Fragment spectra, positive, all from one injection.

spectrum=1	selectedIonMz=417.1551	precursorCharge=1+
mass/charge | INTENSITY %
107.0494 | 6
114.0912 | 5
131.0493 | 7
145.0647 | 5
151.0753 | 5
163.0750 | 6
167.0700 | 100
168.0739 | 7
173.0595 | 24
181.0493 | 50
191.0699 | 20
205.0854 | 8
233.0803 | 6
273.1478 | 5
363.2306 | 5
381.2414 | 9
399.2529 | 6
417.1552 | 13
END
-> Small ions: 107.0494 C7H7O+. No formula scored well. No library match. Retention 3.4 min.

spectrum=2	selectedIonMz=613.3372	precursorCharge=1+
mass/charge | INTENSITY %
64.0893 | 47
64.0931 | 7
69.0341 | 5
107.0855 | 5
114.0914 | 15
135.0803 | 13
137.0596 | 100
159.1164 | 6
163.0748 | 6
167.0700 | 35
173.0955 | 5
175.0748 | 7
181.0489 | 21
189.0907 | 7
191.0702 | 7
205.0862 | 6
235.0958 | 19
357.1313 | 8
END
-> Small ions: 114.0914 C6H12NO+, 107.0855 C8H11+, 69.0341 C4H5O+. No formula scored well. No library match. Retention 3.3 min.

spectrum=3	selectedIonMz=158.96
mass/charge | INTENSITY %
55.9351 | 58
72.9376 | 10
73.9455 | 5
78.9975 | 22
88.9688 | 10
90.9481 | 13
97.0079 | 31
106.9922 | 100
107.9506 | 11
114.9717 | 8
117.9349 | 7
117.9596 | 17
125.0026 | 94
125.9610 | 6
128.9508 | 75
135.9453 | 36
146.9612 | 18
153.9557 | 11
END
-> Likely inorganic or metal-containing ion. Estimated probability 0.80. Retention 3.4 min.

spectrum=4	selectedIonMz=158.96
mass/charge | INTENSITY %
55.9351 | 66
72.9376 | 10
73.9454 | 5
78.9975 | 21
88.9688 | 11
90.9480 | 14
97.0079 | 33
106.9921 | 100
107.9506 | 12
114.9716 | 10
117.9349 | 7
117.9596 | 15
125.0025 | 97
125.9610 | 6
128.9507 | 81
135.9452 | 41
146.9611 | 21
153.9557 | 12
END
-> Likely inorganic or metal-containing ion. Estimated probability 0.80. Retention 3.3 min.

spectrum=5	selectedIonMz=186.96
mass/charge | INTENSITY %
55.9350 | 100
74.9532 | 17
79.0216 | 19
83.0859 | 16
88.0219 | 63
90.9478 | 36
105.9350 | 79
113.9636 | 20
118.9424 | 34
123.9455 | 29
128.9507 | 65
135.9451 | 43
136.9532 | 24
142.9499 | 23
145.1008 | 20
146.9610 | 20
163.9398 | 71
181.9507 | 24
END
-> Likely inorganic or metal-containing ion. Estimated probability 0.80. Retention 3.4 min.

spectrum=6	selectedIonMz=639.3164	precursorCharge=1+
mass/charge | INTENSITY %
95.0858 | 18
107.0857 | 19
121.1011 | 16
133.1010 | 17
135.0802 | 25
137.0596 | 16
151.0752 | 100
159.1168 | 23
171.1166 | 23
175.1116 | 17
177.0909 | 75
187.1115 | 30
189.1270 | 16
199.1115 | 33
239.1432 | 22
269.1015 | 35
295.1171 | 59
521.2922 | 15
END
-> Small ions: 171.1166 C13H15+, 159.1168 C12H15+, 107.0857 C8H11+, 95.0858 C7H11+. No formula scored well. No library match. Retention 3.6 min.

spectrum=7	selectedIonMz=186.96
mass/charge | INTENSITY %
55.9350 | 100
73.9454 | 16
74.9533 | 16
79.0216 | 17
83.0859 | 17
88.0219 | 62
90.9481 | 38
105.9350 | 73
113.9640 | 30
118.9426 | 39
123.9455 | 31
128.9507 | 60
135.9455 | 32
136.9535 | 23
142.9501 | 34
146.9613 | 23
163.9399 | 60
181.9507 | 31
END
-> Likely inorganic or metal-containing ion. Estimated probability 0.80. Retention 3.3 min.

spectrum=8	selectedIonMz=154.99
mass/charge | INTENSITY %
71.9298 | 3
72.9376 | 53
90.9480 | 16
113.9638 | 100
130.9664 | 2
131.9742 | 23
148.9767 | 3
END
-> Likely inorganic or metal-containing ion. Estimated probability 0.80. Retention 3.5 min.

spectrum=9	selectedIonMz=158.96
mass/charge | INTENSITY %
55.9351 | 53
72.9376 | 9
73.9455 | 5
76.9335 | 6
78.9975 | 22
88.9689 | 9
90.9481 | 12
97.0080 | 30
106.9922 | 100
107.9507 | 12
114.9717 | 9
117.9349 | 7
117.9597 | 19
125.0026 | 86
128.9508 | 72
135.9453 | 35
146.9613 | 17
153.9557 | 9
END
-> Likely inorganic or metal-containing ion. Estimated probability 0.80. Retention 3.5 min.

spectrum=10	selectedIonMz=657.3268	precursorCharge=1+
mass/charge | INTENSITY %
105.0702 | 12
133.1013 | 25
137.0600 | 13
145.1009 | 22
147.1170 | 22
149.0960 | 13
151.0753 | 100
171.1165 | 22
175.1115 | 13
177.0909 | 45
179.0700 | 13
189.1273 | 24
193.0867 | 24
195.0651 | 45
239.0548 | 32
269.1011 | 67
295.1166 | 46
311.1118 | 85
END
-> Small ions: 147.1170 C11H15+, 145.1009 C11H13+, 105.0702 C8H9+. No formula scored well. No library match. Retention 3.6 min.

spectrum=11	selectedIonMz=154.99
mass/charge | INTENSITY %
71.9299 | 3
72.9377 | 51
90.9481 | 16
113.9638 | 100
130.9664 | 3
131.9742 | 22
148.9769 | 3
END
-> Likely inorganic or metal-containing ion. Estimated probability 0.80. Retention 3.3 min.

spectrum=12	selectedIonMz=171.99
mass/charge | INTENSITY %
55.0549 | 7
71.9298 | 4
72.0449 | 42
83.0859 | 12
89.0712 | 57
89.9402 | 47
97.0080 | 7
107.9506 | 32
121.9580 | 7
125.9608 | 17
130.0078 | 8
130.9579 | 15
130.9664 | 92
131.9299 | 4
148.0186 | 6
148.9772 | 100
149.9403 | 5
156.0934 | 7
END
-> Likely inorganic or metal-containing ion. Estimated probability 0.80. Retention 3.5 min.

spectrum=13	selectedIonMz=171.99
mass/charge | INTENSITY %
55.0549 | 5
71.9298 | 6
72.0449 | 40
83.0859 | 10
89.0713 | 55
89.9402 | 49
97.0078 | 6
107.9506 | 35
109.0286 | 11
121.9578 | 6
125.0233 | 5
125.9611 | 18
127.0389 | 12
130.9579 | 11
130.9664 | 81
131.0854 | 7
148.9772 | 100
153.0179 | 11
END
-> Likely inorganic or metal-containing ion. Estimated probability 0.80. Retention 3.3 min.

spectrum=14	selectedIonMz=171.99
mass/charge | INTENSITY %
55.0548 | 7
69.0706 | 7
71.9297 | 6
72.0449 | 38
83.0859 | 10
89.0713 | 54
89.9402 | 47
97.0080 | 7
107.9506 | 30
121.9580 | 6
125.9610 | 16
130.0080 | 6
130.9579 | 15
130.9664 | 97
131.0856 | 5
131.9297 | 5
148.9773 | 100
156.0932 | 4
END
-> Likely inorganic or metal-containing ion. Estimated probability 0.80. Retention 3.4 min.

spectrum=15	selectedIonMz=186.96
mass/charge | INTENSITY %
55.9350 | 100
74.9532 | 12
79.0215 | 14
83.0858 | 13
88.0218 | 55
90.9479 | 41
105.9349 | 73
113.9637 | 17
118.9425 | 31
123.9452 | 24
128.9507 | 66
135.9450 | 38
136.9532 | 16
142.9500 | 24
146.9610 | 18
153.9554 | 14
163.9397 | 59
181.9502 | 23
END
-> Likely inorganic or metal-containing ion. Estimated probability 0.80. Retention 3.5 min.

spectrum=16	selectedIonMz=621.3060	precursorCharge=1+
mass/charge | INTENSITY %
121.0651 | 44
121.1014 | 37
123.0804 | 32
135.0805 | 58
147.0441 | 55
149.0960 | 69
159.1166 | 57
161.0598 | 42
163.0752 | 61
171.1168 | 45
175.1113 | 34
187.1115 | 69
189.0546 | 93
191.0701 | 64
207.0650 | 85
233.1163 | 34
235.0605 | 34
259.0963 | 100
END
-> Small ions: 171.1168 C13H15+, 159.1166 C12H15+, 135.0805 C9H11O+, 121.0651 C8H9O+. No formula scored well. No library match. Retention 3.4 min.

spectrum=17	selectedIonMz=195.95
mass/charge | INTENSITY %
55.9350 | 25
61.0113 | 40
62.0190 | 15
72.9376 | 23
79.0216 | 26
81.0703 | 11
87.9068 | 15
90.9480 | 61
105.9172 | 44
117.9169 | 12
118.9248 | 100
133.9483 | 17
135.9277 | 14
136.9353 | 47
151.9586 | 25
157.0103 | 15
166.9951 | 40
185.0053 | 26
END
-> Likely inorganic or metal-containing ion. Estimated probability 0.80. Retention 3.5 min.

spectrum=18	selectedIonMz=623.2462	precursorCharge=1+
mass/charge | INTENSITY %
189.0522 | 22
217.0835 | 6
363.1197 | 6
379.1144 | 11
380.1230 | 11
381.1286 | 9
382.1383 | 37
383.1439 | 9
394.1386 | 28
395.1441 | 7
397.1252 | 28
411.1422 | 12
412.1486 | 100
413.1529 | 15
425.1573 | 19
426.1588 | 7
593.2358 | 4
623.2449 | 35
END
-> No formula scored well. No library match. Retention 3.3 min.

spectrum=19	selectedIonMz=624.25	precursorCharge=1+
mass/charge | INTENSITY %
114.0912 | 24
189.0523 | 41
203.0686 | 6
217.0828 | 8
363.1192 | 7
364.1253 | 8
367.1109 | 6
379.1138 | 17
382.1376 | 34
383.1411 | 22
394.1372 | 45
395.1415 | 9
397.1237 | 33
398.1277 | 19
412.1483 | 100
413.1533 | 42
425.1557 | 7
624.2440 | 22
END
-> The ion is C32H40NaO11+. What was isolated is the M+1 isotope of that ion. Retention 3.3 min.

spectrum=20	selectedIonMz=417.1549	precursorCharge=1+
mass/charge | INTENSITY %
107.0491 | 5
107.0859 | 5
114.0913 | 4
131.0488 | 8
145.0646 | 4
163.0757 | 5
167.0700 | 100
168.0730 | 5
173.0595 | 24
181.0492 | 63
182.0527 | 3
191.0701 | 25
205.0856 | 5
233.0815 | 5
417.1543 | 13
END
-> Small ions: 107.0859 C8H11+. No formula scored well. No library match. Retention 3.3 min.

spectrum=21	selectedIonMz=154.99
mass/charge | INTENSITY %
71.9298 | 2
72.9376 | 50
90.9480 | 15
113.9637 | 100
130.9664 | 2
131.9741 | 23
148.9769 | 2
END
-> Likely inorganic or metal-containing ion. Estimated probability 0.80. Retention 3.5 min.

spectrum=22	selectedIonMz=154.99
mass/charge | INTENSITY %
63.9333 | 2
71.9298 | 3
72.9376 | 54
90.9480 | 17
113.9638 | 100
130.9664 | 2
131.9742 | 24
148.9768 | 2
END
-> Likely inorganic or metal-containing ion. Estimated probability 0.80. Retention 3.4 min.

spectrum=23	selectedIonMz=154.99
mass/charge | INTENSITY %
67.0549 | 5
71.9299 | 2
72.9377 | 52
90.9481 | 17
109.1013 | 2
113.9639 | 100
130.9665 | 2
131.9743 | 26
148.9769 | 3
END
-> Likely inorganic or metal-containing ion. Estimated probability 0.80. Retention 3.6 min.

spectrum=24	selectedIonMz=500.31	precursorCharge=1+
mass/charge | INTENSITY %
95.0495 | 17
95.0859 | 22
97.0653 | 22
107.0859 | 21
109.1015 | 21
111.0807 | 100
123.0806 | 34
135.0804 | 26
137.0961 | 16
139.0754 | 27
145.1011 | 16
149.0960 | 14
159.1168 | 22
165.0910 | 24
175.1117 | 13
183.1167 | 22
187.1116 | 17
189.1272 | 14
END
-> Small ions: 159.1168 C12H15+, 145.1011 C11H13+, 137.0961 C9H13O+, 123.0806 C8H11O+, 111.0807 C7H11O+, 109.1015 C8H13+, 107.0859 C8H11+, 97.0653 C6H9O+, 95.0859 C7H11+, 95.0495 C6H7O+. No formula scored well. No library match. Retention 3.5 min.

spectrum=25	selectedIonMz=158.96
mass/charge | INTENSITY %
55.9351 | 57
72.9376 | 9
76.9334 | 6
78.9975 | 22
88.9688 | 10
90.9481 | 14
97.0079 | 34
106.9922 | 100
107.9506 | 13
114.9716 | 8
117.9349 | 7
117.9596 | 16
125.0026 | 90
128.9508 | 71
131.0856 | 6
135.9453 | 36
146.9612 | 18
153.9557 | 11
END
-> Likely inorganic or metal-containing ion. Estimated probability 0.80. Retention 3.6 min.

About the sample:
Species: Euphorbiaceae
Mass spectrometer: Q-Exactive Plus
Preparation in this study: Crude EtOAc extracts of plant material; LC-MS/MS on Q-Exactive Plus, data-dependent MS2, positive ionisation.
Extract: ethyl acetate
Material: plant crude extract
Setting: New Caledonia
Method: Q-Exactive Plus, ddMS2, positive mode
Title: New Caledonian Euphorbiaceae part2
